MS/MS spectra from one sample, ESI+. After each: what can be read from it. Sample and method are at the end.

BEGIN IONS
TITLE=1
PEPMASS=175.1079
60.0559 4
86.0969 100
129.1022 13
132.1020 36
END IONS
Tentatively 2-(carbamoylamino)-3-methylpentanoic acid, CCC(C)C(NC(N)=O)C(=O)O or a related isomer (C7H14N2O3, [M+H]+). Class: Carboxylic acids and derivatives. (p = 0.51). Eluted at 6.5 min. Collision energy 30.
Chance of each structure for C7H14N2O3 [M+H]+: 2-(carbamoylamino)-3-methylpentanoic acid, CCC(C)C(NC(N)=O)C(=O)O (40%) | CC(C)CC(NC(N)=O)C(=O)O (4%) | not listed (56%)
Annotated peaks: 132.1020 C6H14NO2+ (loss of HNCO) | 129.1022 C6H13N2O+ (loss of CH2O2) | 86.0969 C5H12N+ (loss of C2H3NO3)

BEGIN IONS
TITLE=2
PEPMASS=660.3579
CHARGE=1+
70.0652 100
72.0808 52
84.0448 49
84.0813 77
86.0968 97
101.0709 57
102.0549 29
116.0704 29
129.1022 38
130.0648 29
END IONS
Fragments with one fitting formula: 130.0648 C9H8N+, 129.1022 C6H13N2O+, 116.0704 C5H10NO2+, 102.0549 C4H8NO2+, 101.0709 C4H9N2O+, 86.0968 C5H12N+, 84.0813 C5H10N+, 84.0448 C4H6NO+, 72.0808 C4H10N+, 70.0652 C4H8N+. No confident formula. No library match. Eluted at 6.6 min. Collision energy 30.

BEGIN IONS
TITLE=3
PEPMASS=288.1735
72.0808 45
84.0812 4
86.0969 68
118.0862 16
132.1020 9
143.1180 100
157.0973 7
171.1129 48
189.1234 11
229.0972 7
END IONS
Fragments with one fitting formula: 171.1129 C8H15N2O2+, 157.0973 C7H13N2O2+, 143.1180 C7H15N2O+, 132.1020 C6H14NO2+, 118.0862 C5H12NO2+, 86.0969 C5H12N+, 72.0808 C4H10N+. Formula candidates: C13H26N3O2S+ (score 0.10, explains 80%). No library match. The spectrum may be mixed. Eluted at 6.5 min. Collision energy 30.

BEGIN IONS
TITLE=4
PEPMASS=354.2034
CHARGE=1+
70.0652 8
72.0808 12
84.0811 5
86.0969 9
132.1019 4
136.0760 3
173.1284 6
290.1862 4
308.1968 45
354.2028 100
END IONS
Fragments with one fitting formula: 173.1284 C8H17N2O2+, 136.0760 C8H10NO+, 132.1019 C6H14NO2+, 86.0969 C5H12N+, 84.0811 C5H10N+, 72.0808 C4H10N+, 70.0652 C4H8N+. Formula candidates: C17H28N3O5+ (score 0.31, explains 83%). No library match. Eluted at 6.6 min. Collision energy 30.

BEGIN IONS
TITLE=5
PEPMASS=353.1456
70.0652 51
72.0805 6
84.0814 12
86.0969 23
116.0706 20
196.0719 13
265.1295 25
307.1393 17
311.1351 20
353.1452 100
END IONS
Best ion formula, uncertain: C15H21N4O6+. (p = 0.77). Eluted at 6.5 min. Collision energy 30.
Annotated peaks: 353.1452 C15H21N4O6+ (precursor) | 311.1351 C13H19N4O5+ (loss of C2H2O) | 307.1393 C14H19N4O4+ (loss of CH2O2) | 265.1295 C12H17N4O3+ (loss of C3H4O3) | 196.0719 C8H10N3O3+ | 116.0706 C5H10NO2+ | 86.0969 C5H12N+ | 84.0814 C5H10N+ | 72.0805 C4H10N+ | 70.0652 C4H8N+

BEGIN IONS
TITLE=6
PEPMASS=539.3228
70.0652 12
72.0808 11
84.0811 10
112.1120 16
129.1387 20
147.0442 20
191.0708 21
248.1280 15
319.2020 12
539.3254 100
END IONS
C30H43N4O5+; most likely C30H42N4O5 as [M+H]+. No structure assigned. (p = 0.79). Eluted at 6.7 min. Collision energy 30.
Chance of each structure for C30H42N4O5 [M+H]+: COc1ccc(C=CC(=O)N2CCCCNCCCNC(c3ccc(O)cc3)CC(=O)NCCC2)cc1OC (in silico) (11%) | not listed (89%)
Annotated peaks: 539.3254 C30H43N4O5+ (precursor) | 319.2020 C18H27N2O3+ | 248.1280 C14H18NO3+ | 191.0708 C11H11O3+ | 147.0442 C9H7O2+ | 129.1387 C7H17N2+ | 112.1120 C7H14N+ | 84.0811 C5H10N+ | 72.0808 C4H10N+ | 70.0652 C4H8N+

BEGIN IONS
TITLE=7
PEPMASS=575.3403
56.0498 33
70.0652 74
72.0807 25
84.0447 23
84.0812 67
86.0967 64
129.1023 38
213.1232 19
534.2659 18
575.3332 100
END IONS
Fragments with one fitting formula: 129.1023 C6H13N2O+, 86.0967 C5H12N+, 84.0812 C5H10N+, 84.0447 C4H6NO+, 72.0807 C4H10N+, 70.0652 C4H8N+, 56.0498 C3H6N+. Formula candidates: C25H47N6O9+ (score 0.40, explains 72%). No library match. Eluted at 6.5 min. Collision energy 30.

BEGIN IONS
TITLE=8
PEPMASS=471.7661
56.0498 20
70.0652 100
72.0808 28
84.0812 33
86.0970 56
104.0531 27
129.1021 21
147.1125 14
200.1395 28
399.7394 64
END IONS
Fragments with one fitting formula: 147.1125 C6H15N2O2+, 129.1021 C6H13N2O+, 86.0970 C5H12N+, 84.0812 C5H10N+, 72.0808 C4H10N+, 70.0652 C4H8N+, 56.0498 C3H6N+. No confident formula. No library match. The spectrum may be mixed. Eluted at 6.7 min. Collision energy 30.

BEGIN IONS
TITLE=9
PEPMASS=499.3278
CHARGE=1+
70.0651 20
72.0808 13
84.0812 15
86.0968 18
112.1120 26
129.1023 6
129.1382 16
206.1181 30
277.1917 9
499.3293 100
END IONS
Best ion formula, uncertain: C28H43N4O4+. (p = 0.59). Eluted at 6.6 min. Collision energy 30.
Chance of each structure for C28H42N4O4 [M+H]+: O=C(CCc1ccccc1O)NCCCNCCCCNCCCNC(=O)CCc1ccccc1O (11%) | NCCCN(CCCCN(CCCN)C(=O)CCc1ccc(O)cc1)C(=O)CCc1ccc(O)cc1 (in silico) (5%) | NCCCNCCCCN(CCCNC(=O)CCc1ccc(O)cc1)C(=O)CCc1ccc(O)cc1 (in silico) (3%) | not listed (81%)
Annotated peaks: 499.3293 C28H43N4O4+ (precursor) | 277.1917 C16H25N2O2+ | 206.1181 C12H16NO2+ | 129.1382 C7H17N2+ | 129.1023 C6H13N2O+ | 112.1120 C7H14N+ | 86.0968 C5H12N+ | 84.0812 C5H10N+ | 72.0808 C4H10N+ | 70.0651 C4H8N+

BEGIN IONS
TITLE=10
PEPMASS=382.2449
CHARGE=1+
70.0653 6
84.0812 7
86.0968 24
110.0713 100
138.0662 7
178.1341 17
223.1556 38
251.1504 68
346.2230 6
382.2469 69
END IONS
Tentatively CCC(C)C(N)C(=O)NC(Cc1cnc[nH]1)C(=O)NC(CC(C)C)C(=O)O or a related isomer (C18H31N5O4, [M+H]+). Class: Polypeptides. (p = 0.52). Eluted at 6.5 min. Collision energy 30.
Chance of each structure for C18H31N5O4 [M+H]+: CC(C)CC(N)C(=O)NC(Cc1cnc[nH]1)C(=O)NC(CC(C)C)C(=O)O (15%) | CCC(C)C(NC(=O)C(Cc1cnc[nH]1)NC(=O)C(N)CC(C)C)C(=O)O (9%) | CCC(C)C(N)C(=O)NC(Cc1cnc[nH]1)C(=O)NC(CC(C)C)C(=O)O (5%) | CCC(C)C(N)C(=O)NC(Cc1cnc[nH]1)C(=O)NC(C(=O)O)C(C)CC (4%) | not listed (67%)
Annotated peaks: 382.2469 C18H32N5O4+ (precursor) | 346.2230 C18H28N5O2+ (loss of 2 H2O) | 251.1504 C12H19N4O2+ | 223.1556 C11H19N4O+ | 178.1341 C10H16N3+ | 138.0662 C6H8N3O+ | 110.0713 C5H8N3+ | 86.0968 C5H12N+ | 84.0812 C5H10N+ | 70.0653 C4H8N+

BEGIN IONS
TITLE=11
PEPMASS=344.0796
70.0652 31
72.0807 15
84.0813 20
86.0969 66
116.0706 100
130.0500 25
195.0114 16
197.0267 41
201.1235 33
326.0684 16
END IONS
C14H18NO7S+; most likely C14H17NO7S as [M+H]+. No structure assigned. Class: Carboxylic acids and derivatives. A better scan would help confirm this. (p = 0.92). Eluted at 6.6 min. Collision energy 30.
Annotated peaks: 197.0267 C9H9O3S+ | 195.0114 C9H7O3S+ | 130.0500 C5H8NO3+ | 116.0706 C5H10NO2+ | 86.0969 C5H12N+ | 84.0813 C5H10N+ | 72.0807 C4H10N+ | 70.0652 C4H8N+

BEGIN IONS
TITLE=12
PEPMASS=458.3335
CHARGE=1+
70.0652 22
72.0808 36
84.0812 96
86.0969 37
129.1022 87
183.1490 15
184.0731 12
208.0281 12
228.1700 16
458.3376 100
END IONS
Fragments with one fitting formula: 129.1022 C6H13N2O+, 86.0969 C5H12N+, 84.0812 C5H10N+, 72.0808 C4H10N+, 70.0652 C4H8N+. Formula candidates: C22H44N5O5+ (score 0.10, explains 67%). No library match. Eluted at 6.6 min. Collision energy 30.

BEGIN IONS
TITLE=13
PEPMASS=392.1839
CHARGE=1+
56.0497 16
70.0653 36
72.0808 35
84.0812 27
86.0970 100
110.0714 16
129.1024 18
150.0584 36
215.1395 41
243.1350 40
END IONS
Tentatively Glu-Leu-Met, CSCCC(NC(=O)C(CC(C)C)NC(=O)C(N)CCC(=O)O)C(=O)O or a related isomer (C16H29N3O6S, [M+H]+). Class: Polypeptides. (p = 0.52). Eluted at 6.6 min. Collision energy 30.
Chance of each structure for C16H29N3O6S [M+H]+: Glu-Leu-Met, CSCCC(NC(=O)C(CC(C)C)NC(=O)C(N)CCC(=O)O)C(=O)O (41%) | not listed (59%)
Annotated peaks: 243.1350 C11H19N2O4+ | 215.1395 C10H19N2O3+ | 150.0584 C5H12NO2S+ | 129.1024 C6H13N2O+ | 110.0714 C5H8N3+ | 86.0970 C5H12N+ | 84.0812 C5H10N+ | 72.0808 C4H10N+ | 70.0653 C4H8N+ | 56.0497 C3H6N+

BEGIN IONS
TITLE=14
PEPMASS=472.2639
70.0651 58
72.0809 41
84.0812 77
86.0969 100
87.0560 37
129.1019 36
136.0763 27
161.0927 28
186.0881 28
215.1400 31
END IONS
Fragments with one fitting formula: 161.0927 C6H13N2O3+, 136.0763 C8H10NO+, 129.1019 C6H13N2O+, 86.0969 C5H12N+, 84.0812 C5H10N+, 72.0809 C4H10N+, 70.0651 C4H8N+. No confident formula. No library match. Eluted at 6.6 min. Collision energy 30.

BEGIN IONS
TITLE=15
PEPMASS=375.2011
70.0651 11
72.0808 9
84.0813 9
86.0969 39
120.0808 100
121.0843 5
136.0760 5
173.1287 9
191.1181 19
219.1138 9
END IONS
Fragments with one fitting formula: 173.1287 C8H17N2O2+, 136.0760 C8H10NO+, 120.0808 C8H10N+, 86.0969 C5H12N+, 84.0813 C5H10N+, 72.0808 C4H10N+, 70.0651 C4H8N+. No confident formula. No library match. The spectrum may be mixed. Eluted at 6.5 min. Collision energy 30.

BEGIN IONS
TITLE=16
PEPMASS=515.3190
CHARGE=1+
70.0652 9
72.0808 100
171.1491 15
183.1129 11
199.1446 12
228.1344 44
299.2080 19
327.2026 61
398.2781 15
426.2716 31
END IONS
C23H43N6O7+; most likely C23H42N6O7 as [M+H]+. No structure assigned. (p = 0.80). Eluted at 6.7 min. Collision energy 30.
Chance of each structure for C23H42N6O7 [M+H]+: CC(NC(=O)C(NC(=O)C(C)NC(=O)CNC(=O)C(NC(=O)C(N)C(C)C)C(C)C)C(C)C)C(=O)O (in silico) (13%) | not listed (87%)
Annotated peaks: 426.2716 C20H36N5O5+ (loss of C3H7NO2) | 327.2026 C15H27N4O4+ | 299.2080 C14H27N4O3+ | 228.1344 C10H18N3O3+ | 199.1446 C10H19N2O2+ | 183.1129 C9H15N2O2+ | 171.1491 C9H19N2O+ | 72.0808 C4H10N+ | 70.0652 C4H8N+

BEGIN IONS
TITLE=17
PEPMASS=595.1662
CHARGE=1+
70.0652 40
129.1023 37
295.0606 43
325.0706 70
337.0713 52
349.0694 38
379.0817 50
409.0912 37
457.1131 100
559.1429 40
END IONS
Fragments with one fitting formula: 129.1023 C6H13N2O+, 70.0652 C4H8N+. No confident formula. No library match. Eluted at 6.6 min. Collision energy 30.

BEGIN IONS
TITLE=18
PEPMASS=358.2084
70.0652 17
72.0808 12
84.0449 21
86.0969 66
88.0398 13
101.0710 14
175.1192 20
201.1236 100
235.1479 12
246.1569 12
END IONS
Best ion formula, uncertain: C15H28N5O5+. The call may need more than this one scan. (p = 0.79). Eluted at 6.6 min. Collision energy 30.
Annotated peaks: 246.1569 C9H20N5O3+ | 201.1236 C9H17N2O3+ | 175.1192 C6H15N4O2+ | 101.0710 C4H9N2O+ | 88.0398 C3H6NO2+ | 86.0969 C5H12N+ | 84.0449 C4H6NO+ | 72.0808 C4H10N+ | 70.0652 C4H8N+

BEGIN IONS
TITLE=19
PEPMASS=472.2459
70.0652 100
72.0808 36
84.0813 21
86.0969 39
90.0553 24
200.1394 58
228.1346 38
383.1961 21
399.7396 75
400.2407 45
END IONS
Fragments with one fitting formula: 90.0553 C3H8NO2+, 86.0969 C5H12N+, 84.0813 C5H10N+, 72.0808 C4H10N+, 70.0652 C4H8N+. No confident formula. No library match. The spectrum may be mixed. Eluted at 6.7 min. Collision energy 30.

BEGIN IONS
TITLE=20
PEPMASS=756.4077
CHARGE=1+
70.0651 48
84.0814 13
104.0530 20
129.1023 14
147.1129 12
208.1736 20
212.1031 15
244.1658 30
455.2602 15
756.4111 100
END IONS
Best ion formula, uncertain: C33H58N9O9S+. (p = 0.77). Eluted at 6.7 min. Collision energy 30.
Annotated peaks: 756.4111 C33H58N9O9S+ (precursor) | 244.1658 C11H22N3O3+ | 147.1129 C6H15N2O2+ | 129.1023 C6H13N2O+ | 104.0530 C4H10NS+ | 84.0814 C5H10N+ | 70.0651 C4H8N+

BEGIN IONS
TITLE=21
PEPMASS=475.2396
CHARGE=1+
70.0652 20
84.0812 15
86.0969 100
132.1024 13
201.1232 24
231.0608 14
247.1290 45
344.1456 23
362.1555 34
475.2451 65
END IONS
Formula candidates: C20H35N4O9+ (score 0.53, explains 97%). The first would be C20H34N4O9 as [M+H]+. Under C20H35N4O9+: peaks explained: 362.1555 C14H24N3O8+, 344.1456 C14H22N3O7+, 247.1290 C10H19N2O5+, 231.0608 C8H11N2O6+, 201.1232 C9H17N2O3+, 132.1024 C6H14NO2+, 86.0969 C5H12N+, 84.0812 C5H10N+, 70.0652 C4H8N+. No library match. Eluted at 6.7 min. Collision energy 30.

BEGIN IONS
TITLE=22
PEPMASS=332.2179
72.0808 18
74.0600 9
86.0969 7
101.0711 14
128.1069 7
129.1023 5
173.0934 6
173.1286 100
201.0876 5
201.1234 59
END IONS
C15H30N3O5+; most likely C15H29N3O5 as [M+H]+. No structure assigned. (p = 0.96). Eluted at 6.5 min. Collision energy 30.
Chance of each structure for C15H29N3O5 [M+H]+: Thr-Val-Leu, CC(C)CC(NC(=O)C(NC(=O)C(N)C(C)O)C(C)C)C(=O)O (20%) | Thr-Val-Ile, CCC(C)C(NC(=O)C(NC(=O)C(N)C(C)O)C(C)C)C(=O)O (14%) | not listed (66%)
Annotated peaks: 201.1234 C9H17N2O3+ | 201.0876 C8H13N2O4+ | 173.1286 C8H17N2O2+ | 129.1023 C6H13N2O+ | 128.1069 C7H14NO+ | 101.0711 C4H9N2O+ | 86.0969 C5H12N+ | 74.0600 C3H8NO+ | 72.0808 C4H10N+

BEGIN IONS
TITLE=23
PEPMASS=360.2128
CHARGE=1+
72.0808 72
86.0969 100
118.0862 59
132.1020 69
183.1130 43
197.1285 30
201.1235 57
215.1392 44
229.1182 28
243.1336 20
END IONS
Tentatively Glu-Ile-Val, CCC(C)C(NC(=O)C(N)CCC(=O)O)C(=O)NC(C(=O)O)C(C)C or a related isomer (C16H29N3O6, [M+H]+). Class: Polypeptides. (p = 0.51). Eluted at 6.5 min. Collision energy 30.
Chance of each structure for C16H29N3O6 [M+H]+: Glu-Ile-Val, CCC(C)C(NC(=O)C(N)CCC(=O)O)C(=O)NC(C(=O)O)C(C)C (19%) | Glu-Leu-Val, CC(C)CC(NC(=O)C(N)CCC(=O)O)C(=O)NC(C(=O)O)C(C)C (9%) | not listed (72%)
Annotated peaks: 243.1336 C11H19N2O4+ | 229.1182 C10H17N2O4+ | 215.1392 C10H19N2O3+ | 201.1235 C9H17N2O3+ | 197.1285 C10H17N2O2+ | 183.1130 C9H15N2O2+ | 132.1020 C6H14NO2+ | 118.0862 C5H12NO2+ | 86.0969 C5H12N+ | 72.0808 C4H10N+

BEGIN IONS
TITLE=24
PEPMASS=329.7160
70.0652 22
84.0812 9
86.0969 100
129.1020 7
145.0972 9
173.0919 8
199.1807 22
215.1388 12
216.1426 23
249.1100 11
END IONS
Fragments with one fitting formula: 129.1020 C6H13N2O+, 86.0969 C5H12N+, 84.0812 C5H10N+, 70.0652 C4H8N+. No confident formula. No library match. The spectrum may be mixed. Eluted at 6.5 min. Collision energy 30.

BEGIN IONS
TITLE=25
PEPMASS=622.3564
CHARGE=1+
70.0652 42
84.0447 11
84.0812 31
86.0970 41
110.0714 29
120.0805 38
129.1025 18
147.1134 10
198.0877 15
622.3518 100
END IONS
Fragments with one fitting formula: 147.1134 C6H15N2O2+, 129.1025 C6H13N2O+, 120.0805 C8H10N+, 110.0714 C5H8N3+, 86.0970 C5H12N+, 84.0812 C5H10N+, 84.0447 C4H6NO+, 70.0652 C4H8N+. No confident formula. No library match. Eluted at 6.7 min. Collision energy 30.

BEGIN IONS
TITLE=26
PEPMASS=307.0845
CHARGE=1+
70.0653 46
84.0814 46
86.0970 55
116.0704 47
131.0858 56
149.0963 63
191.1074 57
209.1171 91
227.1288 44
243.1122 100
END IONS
Losses from the precursor: SO3 to 227.1288. Fragments with one fitting formula: 149.0963 C10H13O+, 131.0858 C10H11+, 116.0704 C5H10NO2+, 86.0970 C5H12N+, 70.0653 C4H8N+. No confident formula. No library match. Eluted at 6.5 min. Collision energy 30.

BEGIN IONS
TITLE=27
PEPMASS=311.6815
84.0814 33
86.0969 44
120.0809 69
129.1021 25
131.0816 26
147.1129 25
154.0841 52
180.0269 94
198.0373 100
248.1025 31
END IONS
Fragments with one fitting formula: 86.0969 C5H12N+. No confident formula. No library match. The spectrum may be mixed. Eluted at 6.7 min. Collision energy 30.

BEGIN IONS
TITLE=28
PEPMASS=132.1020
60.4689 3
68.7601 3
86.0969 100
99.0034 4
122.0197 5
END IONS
Composition C6H14NO2+; not identified further. Class: Carboxylic acids and derivatives. Possibly formed in the source. (p = 1.00). Eluted at 6.5 min. Collision energy 30.
Annotated peaks: 86.0969 C5H12N+ (loss of CH2O2)

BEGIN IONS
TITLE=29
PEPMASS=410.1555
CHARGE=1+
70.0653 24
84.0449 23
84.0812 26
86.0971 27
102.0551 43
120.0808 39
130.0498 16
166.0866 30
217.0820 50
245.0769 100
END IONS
Tentatively Asp-Glu-Phe, NC(CC(=O)O)C(=O)NC(CCC(=O)O)C(=O)NC(Cc1ccccc1)C(=O)O or a related isomer (C18H23N3O8, [M+H]+). (p = 0.52). Eluted at 6.6 min. Collision energy 30.
Chance of each structure for C18H23N3O8 [M+H]+: Asp-Glu-Phe, NC(CC(=O)O)C(=O)NC(CCC(=O)O)C(=O)NC(Cc1ccccc1)C(=O)O (21%) | Glu-Asp-Phe, NC(CCC(=O)O)C(=O)NC(CC(=O)O)C(=O)NC(Cc1ccccc1)C(=O)O (12%) | not listed (67%)
Annotated peaks: 245.0769 C9H13N2O6+ | 217.0820 C8H13N2O5+ | 166.0866 C9H12NO2+ | 130.0498 C5H8NO3+ | 120.0808 C8H10N+ | 102.0551 C4H8NO2+ | 86.0971 C5H12N+ | 84.0812 C5H10N+ | 84.0449 C4H6NO+ | 70.0653 C4H8N+

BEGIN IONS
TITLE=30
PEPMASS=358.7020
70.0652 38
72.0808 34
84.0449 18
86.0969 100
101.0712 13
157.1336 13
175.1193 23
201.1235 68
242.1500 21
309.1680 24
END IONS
Fragments with one fitting formula: 157.1336 C8H17N2O+, 101.0712 C4H9N2O+, 86.0969 C5H12N+, 84.0449 C4H6NO+, 72.0808 C4H10N+, 70.0652 C4H8N+. No confident formula. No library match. The spectrum may be mixed. Eluted at 6.5 min. Collision energy 30.

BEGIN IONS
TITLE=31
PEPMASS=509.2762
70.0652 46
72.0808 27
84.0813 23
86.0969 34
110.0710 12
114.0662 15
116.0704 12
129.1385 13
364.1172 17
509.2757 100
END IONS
C28H37N4O5+; most likely C28H36N4O5 as [M+H]+. No structure assigned. A better scan would help confirm this. (p = 0.91). Eluted at 6.6 min. Collision energy 30.
Annotated peaks: 509.2757 C28H37N4O5+ (precursor) | 129.1385 C7H17N2+ | 116.0704 C5H10NO2+ | 114.0662 C4H8N3O+ | 110.0710 C5H8N3+ | 86.0969 C5H12N+ | 84.0813 C5H10N+ | 72.0808 C4H10N+ | 70.0652 C4H8N+

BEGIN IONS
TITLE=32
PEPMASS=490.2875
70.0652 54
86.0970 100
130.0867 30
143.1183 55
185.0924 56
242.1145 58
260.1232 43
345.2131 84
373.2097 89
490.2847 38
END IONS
C21H40N5O8+; most likely C21H39N5O8 as [M+H]+. No structure assigned. (p = 0.88). Eluted at 6.6 min. Collision energy 30.
Annotated peaks: 490.2847 C21H40N5O8+ (precursor) | 373.2097 C18H31NO7+• | 345.2131 C15H29N4O5+ | 242.1145 C10H16N3O4+ | 185.0924 C8H13N2O3+ | 143.1183 C7H15N2O+ | 130.0867 C6H12NO2+ | 86.0970 C5H12N+ | 70.0652 C4H8N+

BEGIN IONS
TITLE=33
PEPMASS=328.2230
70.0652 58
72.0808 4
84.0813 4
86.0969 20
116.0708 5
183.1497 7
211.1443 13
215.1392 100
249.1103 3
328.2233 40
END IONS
Tentatively CCC(C)C(NC(=O)C1CCCN1C(=O)C(N)C(C)C)C(=O)O or a related isomer (C16H29N3O4, [M+H]+). (p = 0.52). Eluted at 6.5 min. Collision energy 30.
Chance of each structure for C16H29N3O4 [M+H]+: Ile-Pro-Val, CCC(C)C(N)C(=O)N1CCCC1C(=O)NC(C(=O)O)C(C)C (28%) | Leu-Pro-Val, CC(C)CC(N)C(=O)N1CCCC1C(=O)NC(C(=O)O)C(C)C (10%) | CCC(C)C(NC(=O)C1CCCN1C(=O)C(N)C(C)C)C(=O)O (3%) | not listed (59%)
Annotated peaks: 328.2233 C16H30N3O4+ (precursor) | 215.1392 C10H19N2O3+ | 211.1443 C11H19N2O2+ | 183.1497 C10H19N2O+ | 116.0708 C5H10NO2+ | 86.0969 C5H12N+ | 70.0652 C4H8N+

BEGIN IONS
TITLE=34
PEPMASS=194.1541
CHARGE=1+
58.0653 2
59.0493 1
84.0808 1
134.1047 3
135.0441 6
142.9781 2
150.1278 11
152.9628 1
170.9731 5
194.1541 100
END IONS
Fragments with one fitting formula: 150.1278 C10H16N+, 84.0808 C5H10N+, 59.0493 C3H7O+, 58.0653 C3H8N+. No confident formula. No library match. Eluted at 6.6 min. Collision energy 30.

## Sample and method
Instrument: Thermo Q Exactive Orbitrap
Preparation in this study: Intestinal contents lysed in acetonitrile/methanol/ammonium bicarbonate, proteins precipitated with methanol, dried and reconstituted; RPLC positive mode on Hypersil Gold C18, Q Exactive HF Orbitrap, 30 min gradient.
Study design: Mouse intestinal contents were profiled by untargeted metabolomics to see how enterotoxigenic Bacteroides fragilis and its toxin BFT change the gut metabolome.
Run type: pooled QC
Sample: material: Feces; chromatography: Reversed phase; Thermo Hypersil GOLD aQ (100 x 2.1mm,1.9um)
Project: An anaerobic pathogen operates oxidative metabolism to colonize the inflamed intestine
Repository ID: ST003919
